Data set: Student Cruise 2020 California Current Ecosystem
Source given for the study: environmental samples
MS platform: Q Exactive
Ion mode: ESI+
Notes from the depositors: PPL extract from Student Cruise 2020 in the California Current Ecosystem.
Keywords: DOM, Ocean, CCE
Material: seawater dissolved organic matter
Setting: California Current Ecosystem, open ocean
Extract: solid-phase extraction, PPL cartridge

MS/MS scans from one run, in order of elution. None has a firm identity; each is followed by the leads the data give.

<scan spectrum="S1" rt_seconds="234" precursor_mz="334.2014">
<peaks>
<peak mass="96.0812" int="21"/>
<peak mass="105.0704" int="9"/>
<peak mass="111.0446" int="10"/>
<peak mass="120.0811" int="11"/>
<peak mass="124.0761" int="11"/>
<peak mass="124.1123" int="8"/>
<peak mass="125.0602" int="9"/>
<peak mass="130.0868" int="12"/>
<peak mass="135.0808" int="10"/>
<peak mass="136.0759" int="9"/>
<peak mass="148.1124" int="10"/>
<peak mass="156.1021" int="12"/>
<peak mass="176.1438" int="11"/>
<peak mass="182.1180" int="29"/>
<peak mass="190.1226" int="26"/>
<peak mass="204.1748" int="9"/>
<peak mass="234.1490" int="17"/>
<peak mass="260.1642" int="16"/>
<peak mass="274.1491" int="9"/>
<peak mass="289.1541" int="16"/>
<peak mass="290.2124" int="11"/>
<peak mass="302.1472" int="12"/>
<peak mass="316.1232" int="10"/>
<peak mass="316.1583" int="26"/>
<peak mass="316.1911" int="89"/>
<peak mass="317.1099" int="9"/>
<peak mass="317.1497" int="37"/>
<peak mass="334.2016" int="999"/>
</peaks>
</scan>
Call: Ion C19H28NO4+, likely [M+H]+ of C19H27NO4; structure open. Confidence 0.85.
Annotated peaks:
m/z 334.2016 C19H28NO4+ (precursor)
m/z 316.1911 C19H26NO3+ loss of H2O
m/z 290.2124 C18H28NO2+ loss of CO2
m/z 234.1490 C14H20NO2+
m/z 204.1748 C14H22N+
m/z 190.1226 C12H16NO+
m/z 182.1180 C10H16NO2+
m/z 176.1438 C12H18N+
m/z 156.1021 C8H14NO2+
m/z 148.1124 C10H14N+
m/z 136.0759 C8H10NO+
m/z 135.0808 C9H11O+
m/z 130.0868 C6H12NO2+
m/z 125.0602 C7H9O2+
m/z 124.1123 C8H14N+
m/z 124.0761 C7H10NO+
m/z 120.0811 C8H10N+
m/z 111.0446 C6H7O2+
m/z 105.0704 C8H9+
m/z 96.0812 C6H10N+
Candidates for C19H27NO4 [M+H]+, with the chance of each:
Drotebanol, COc1ccc2c(c1OC)C13CCN(C)C(C2)C1(O)CCC(O)C3 0.16
none of these 0.84

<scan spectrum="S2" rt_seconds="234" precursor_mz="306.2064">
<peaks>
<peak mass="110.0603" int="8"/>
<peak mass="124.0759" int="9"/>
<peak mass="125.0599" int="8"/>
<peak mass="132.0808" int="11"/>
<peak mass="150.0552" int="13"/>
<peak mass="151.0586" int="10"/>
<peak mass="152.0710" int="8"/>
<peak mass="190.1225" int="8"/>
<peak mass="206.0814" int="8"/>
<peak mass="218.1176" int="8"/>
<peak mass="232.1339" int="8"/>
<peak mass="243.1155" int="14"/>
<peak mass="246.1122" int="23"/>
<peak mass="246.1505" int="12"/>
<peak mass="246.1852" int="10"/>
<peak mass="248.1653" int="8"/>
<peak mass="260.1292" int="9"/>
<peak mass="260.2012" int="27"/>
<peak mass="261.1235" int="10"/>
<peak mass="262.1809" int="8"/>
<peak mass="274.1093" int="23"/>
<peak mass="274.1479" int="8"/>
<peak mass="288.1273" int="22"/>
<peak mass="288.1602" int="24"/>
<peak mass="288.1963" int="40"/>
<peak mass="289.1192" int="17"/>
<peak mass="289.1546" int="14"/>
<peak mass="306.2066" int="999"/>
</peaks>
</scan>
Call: Ion C18H28NO3+, likely [M+H]+ of C18H27NO3; structure open. Confidence 0.72.
Annotated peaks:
m/z 306.2066 C18H28NO3+ (precursor)
m/z 288.1963 C18H26NO2+ loss of H2O
m/z 262.1809 C16H24NO2+ loss of C2H4O
m/z 260.2012 C17H26NO+ loss of CH2O2
m/z 248.1653 C15H22NO2+ loss of C3H6O
m/z 246.1852 C16H24NO+ loss of C2H4O2
m/z 246.1505 C15H20NO2+ loss of C3H8O
m/z 232.1339 C14H18NO2+ loss of C4H10O
m/z 218.1176 C13H16NO2+ loss of C5H12O
m/z 206.0814 C11H12NO3+
m/z 190.1225 C12H16NO+
m/z 152.0710 C8H10NO2+
m/z 150.0552 C8H8NO2+
m/z 132.0808 C9H10N+
m/z 125.0599 C7H9O2+
m/z 124.0759 C7H10NO+
m/z 110.0603 C6H8NO+

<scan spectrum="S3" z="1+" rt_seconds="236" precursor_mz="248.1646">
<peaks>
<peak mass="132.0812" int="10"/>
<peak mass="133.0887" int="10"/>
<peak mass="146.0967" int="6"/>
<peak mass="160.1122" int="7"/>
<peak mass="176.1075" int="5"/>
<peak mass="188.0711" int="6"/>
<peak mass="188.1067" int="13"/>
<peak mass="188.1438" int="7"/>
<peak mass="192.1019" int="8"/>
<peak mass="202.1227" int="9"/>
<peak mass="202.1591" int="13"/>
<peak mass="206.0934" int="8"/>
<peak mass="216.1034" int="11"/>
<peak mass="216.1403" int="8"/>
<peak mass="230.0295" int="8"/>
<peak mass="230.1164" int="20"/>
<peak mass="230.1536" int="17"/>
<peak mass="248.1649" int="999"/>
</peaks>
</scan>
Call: Composition C15H22NO2+; not identified further. Confidence 0.97.
Annotated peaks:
m/z 248.1649 C15H22NO2+ (precursor)
m/z 202.1591 C14H20N+ loss of CH2O2
m/z 202.1227 C13H16NO+ loss of C2H6O
m/z 192.1019 C11H14NO2+ loss of C4H8
m/z 188.1438 C13H18N+ loss of C2H4O2
m/z 188.1067 C12H14NO+ loss of C3H8O
m/z 176.1075 C11H14NO+ loss of C4H8O
m/z 160.1122 C11H14N+ loss of C4H8O2
m/z 146.0967 C10H12N+
m/z 132.0812 C9H10N+

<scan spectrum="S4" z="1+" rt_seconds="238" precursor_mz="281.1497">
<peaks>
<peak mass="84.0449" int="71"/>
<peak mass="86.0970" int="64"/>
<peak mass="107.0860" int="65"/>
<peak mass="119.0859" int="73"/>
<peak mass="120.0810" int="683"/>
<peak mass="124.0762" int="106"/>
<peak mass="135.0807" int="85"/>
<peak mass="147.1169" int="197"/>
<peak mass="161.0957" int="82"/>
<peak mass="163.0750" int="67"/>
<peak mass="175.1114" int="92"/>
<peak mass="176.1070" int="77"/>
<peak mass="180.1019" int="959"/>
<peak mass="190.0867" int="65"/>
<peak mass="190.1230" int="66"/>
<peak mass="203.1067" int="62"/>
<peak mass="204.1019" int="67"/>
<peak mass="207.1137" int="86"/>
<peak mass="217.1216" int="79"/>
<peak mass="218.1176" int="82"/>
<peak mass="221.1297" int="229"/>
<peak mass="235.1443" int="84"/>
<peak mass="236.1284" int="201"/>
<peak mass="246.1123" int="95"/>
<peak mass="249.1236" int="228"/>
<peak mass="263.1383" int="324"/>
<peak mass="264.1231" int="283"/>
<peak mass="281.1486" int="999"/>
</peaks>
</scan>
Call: Precursor loses NH3 to 264.1231, CH4O to 249.1236, CH3NO to 236.1284, C2H4O2 to 221.1297. Small ions: 147.1169 C11H15+, 135.0807 C9H11O+, 124.0762 C7H10NO+, 120.0810 C8H10N+, 119.0859 C9H11+, 107.0860 C8H11+, 86.0970 C5H12N+, 84.0449 C4H6NO+. No formula scored well. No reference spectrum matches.

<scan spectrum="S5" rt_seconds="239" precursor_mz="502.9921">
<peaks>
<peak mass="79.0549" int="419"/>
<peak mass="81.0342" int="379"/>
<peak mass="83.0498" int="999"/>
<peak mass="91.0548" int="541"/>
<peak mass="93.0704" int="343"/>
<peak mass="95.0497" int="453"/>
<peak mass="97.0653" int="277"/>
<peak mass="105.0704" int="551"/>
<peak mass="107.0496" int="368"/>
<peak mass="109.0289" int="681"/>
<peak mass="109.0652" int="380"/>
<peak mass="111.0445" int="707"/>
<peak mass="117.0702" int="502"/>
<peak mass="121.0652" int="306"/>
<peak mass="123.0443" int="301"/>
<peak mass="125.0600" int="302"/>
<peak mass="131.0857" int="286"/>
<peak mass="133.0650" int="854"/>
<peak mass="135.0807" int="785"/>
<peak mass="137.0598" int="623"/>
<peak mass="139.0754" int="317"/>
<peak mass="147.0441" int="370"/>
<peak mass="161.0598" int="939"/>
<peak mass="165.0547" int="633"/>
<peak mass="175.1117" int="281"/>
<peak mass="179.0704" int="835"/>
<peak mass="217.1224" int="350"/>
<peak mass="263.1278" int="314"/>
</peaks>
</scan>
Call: Small ions: 135.0807 C9H11O+, 131.0857 C10H11+, 125.0600 C7H9O2+, 123.0443 C7H7O2+, 121.0652 C8H9O+, 117.0702 C9H9+, 111.0445 C6H7O2+, 109.0652 C7H9O+, 109.0289 C6H5O2+, 107.0496 C7H7O+, 105.0704 C8H9+, 97.0653 C6H9O+, 95.0497 C6H7O+, 93.0704 C7H9+, 91.0548 C7H7+, 83.0498 C5H7O+, 81.0342 C5H5O+, 79.0549 C6H7+. Tentative formulas, best first: C17H11O18+ (score 0.18, explains 96%). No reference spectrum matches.

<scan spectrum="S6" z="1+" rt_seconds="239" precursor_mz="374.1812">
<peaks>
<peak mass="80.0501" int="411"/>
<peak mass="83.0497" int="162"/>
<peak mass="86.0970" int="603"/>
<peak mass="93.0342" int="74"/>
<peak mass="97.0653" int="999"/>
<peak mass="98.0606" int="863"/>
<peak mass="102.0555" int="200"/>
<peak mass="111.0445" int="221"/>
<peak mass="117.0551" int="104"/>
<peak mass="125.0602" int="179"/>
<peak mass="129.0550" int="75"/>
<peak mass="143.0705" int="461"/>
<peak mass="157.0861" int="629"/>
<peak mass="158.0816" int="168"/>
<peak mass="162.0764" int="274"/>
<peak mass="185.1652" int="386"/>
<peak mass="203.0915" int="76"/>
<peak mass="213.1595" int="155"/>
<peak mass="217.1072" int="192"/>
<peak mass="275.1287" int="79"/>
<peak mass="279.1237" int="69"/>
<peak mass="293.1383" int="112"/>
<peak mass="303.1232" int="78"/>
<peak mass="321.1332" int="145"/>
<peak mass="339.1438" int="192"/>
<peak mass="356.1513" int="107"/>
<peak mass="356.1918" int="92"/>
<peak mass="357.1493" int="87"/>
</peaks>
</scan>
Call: Ion formula probably C17H28NO8+. Confidence 0.72.
Annotated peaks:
m/z 339.1438 C17H23O7+ loss of H2O + NH3
m/z 321.1332 C17H21O6+ loss of 2 H2O + NH3
m/z 303.1232 C17H19O5+ loss of H9NO3
m/z 293.1383 C16H21O5+ loss of CH7NO3
m/z 279.1237 C15H19O5+ loss of C2H9NO3
m/z 275.1287 C16H19O4+ loss of CH9NO4
m/z 217.1072 C10H17O5+
m/z 203.0915 C9H15O5+
m/z 162.0764 C6H12NO4+
m/z 158.0816 C7H12NO3+
m/z 157.0861 C8H13O3+
m/z 143.0705 C7H11O3+
m/z 129.0550 C6H9O3+
m/z 125.0602 C7H9O2+
m/z 117.0551 C5H9O3+
m/z 111.0445 C6H7O2+
m/z 97.0653 C6H9O+
m/z 93.0342 C6H5O+
m/z 83.0497 C5H7O+

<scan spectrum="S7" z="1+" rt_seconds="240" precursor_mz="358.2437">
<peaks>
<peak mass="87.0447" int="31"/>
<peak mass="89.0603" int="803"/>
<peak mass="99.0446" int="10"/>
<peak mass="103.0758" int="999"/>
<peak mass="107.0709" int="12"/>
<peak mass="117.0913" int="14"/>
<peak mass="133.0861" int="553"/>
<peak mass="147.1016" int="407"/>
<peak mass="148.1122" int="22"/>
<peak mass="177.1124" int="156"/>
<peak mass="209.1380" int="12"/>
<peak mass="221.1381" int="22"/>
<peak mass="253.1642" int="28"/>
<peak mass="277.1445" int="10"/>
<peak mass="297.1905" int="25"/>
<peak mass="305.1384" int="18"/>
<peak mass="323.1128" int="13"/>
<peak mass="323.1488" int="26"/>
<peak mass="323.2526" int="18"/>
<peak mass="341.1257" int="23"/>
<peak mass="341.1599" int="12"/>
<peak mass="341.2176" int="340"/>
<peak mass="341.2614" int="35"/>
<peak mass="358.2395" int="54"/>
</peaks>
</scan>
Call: [M+NH4]+ of C15H32O8, probably COCCOCCOCCOCCOCCOCCOCCO. Likely class: Organooxygen compounds. Confidence 0.76.
Annotated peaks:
m/z 341.2176 C15H33O8+ loss of NH3
m/z 177.1124 C8H17O4+
m/z 147.1016 C7H15O3+
m/z 103.0758 C5H11O2+
m/z 89.0603 C4H9O2+
Candidates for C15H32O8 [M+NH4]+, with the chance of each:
COCCOCCOCCOCCOCCOCCOCCO 0.76
none of these 0.24

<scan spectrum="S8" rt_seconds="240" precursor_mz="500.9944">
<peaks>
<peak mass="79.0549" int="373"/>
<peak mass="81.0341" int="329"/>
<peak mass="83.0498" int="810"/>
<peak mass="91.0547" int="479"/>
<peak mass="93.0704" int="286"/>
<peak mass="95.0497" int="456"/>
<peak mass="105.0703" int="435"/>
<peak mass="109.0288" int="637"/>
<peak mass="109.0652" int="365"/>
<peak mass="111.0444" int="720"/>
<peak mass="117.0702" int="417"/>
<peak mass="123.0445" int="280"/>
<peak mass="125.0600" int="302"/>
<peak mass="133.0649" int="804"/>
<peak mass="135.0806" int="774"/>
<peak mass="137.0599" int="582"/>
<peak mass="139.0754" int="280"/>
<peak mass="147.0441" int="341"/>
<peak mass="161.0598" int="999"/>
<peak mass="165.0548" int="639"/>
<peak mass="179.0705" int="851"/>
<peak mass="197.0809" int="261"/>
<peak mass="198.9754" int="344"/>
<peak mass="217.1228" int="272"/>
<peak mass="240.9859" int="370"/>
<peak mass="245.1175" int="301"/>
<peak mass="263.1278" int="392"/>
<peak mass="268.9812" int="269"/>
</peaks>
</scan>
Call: Small ions: 135.0806 C9H11O+, 125.0600 C7H9O2+, 123.0445 C7H7O2+, 117.0702 C9H9+, 111.0444 C6H7O2+, 109.0652 C7H9O+, 109.0288 C6H5O2+, 105.0703 C8H9+, 95.0497 C6H7O+, 93.0704 C7H9+, 91.0547 C7H7+, 83.0498 C5H7O+, 81.0341 C5H5O+, 79.0549 C6H7+. No formula scored well. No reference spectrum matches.
